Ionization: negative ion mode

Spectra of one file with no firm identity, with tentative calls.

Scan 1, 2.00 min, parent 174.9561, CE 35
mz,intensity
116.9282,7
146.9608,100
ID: Likely calcium adduct ion: CaC3H3O6-. Estimated probability 0.89.

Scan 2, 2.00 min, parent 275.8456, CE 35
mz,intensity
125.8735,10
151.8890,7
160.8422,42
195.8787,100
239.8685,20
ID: Reads as inorganic or metal-containing ion. Estimated probability 0.65.

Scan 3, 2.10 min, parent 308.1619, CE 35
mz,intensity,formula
264.1714,100,C14H22N3O2- (CO2 lost)
265.1749,10,
ID: Best ion formula, uncertain: C15H22N3O4-. Class: Carboxylic acids and derivatives. Estimated probability 0.53.

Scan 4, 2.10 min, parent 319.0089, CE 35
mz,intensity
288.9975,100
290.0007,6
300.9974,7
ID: Reads as inorganic or metal-containing ion. Estimated probability 0.65.

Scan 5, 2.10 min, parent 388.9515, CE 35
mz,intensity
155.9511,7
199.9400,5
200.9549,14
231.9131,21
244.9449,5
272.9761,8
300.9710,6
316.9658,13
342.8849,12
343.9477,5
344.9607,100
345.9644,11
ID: Reads as inorganic or metal-containing ion. Estimated probability 0.80.

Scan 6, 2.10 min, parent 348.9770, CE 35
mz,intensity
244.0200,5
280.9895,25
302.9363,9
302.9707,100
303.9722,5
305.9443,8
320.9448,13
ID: Reads as inorganic or metal-containing ion. Estimated probability 0.80.

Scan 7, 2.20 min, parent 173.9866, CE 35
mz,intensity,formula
94.0297,100,C5H4NO- (SO3 lost)
146.9609,8,
ID: Ion C5H4NO4S-, likely [M-H]- of C5H5NO4S; structure open. Estimated probability 0.92.

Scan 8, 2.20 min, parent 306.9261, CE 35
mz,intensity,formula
144.9457,6,
216.9303,100,C7H3BrFO2- (C2H2O4 lost)
238.9125,4,
ID: Best ion formula, uncertain: C9H5BrFO6-. Estimated probability 0.54.
Chance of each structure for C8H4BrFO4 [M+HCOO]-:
2-bromo-5-fluoroterephthalic acid, O=C(O)c1cc(Br)c(C(=O)O)cc1F, p=14%
other, p=86%

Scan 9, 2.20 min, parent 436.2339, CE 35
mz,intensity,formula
400.2563,100,C18H34N5O5- (HCl lost)
401.2596,15,
ID: Ion C18H35ClN5O5-, likely [M+Cl]- of C18H35N5O5; structure open. Another ion of the same compound would help confirm this. Estimated probability 0.82.

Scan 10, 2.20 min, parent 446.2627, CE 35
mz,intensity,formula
356.9061,9,
400.2563,100,C18H34N5O5- (CH2O2 lost)
401.2596,15,
ID: Best ion formula, uncertain: C19H36N5O7-. Estimated probability 0.70.

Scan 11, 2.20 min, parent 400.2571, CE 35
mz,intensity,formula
169.0983,22,C8H13N2O2-
170.0823,13,C8H12NO3-
186.1244,4,C8H16N3O2-
187.1090,5,C8H15N2O3-
212.1403,7,C10H18N3O2-
229.1670,56,C10H21N4O2-
230.1511,100,C10H20N3O3-
231.1541,6,
255.1464,78,C11H19N4O3-
256.1303,10,C11H18N3O4-
256.1496,5,
295.2137,10,C15H27N4O2-
296.1978,8,C15H26N3O3-
318.8975,5,
328.8149,4,
339.2038,83,C16H27N4O4- (C2H7NO lost)
340.1875,22,C16H26N3O5- (C2H8N2 lost)
340.2074,8,
346.8254,10,
364.2355,6,C18H30N5O3- (2 H2O lost)
380.2302,30,
381.2330,6,
382.2458,61,C18H32N5O4- (H2O lost)
383.2489,9,
ID: Ion C18H34N5O5-, likely [M-H]- of C18H35N5O5; structure open. Estimated probability 0.87.
Chance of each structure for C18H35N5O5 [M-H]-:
NCCNC(=O)CCCCC(=O)NCCNC(=O)CCCCC(=O)NCCO (in silico), p=11%
other, p=89%

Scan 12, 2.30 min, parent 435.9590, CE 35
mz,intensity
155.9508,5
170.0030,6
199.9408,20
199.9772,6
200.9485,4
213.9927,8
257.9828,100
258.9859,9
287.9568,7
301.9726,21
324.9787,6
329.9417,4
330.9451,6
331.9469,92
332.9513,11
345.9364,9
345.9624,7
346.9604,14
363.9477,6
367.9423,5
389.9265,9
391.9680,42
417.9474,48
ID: Reads as inorganic or metal-containing ion. Estimated probability 0.80.

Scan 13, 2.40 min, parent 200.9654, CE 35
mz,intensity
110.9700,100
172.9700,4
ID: Reads as inorganic or metal-containing ion. Estimated probability 0.80.

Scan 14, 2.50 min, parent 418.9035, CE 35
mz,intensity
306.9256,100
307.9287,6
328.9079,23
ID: Reads as inorganic or metal-containing ion. Estimated probability 0.80.

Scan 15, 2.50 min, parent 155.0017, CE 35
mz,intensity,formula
96.9599,100,HO4S- (C3H6O lost)
110.9577,5,
111.0197,11,
ID: Ion C3H7O5S-, likely [M-H]- of C3H8O5S; structure open. Estimated probability 0.74.

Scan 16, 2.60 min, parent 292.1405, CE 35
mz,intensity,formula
172.0977,100,C8H14NO3-
173.1011,5,
248.1502,13,C11H22NO5- (CO2 lost)
ID: Best ion formula, uncertain: C12H22NO7-. Estimated probability 0.59.
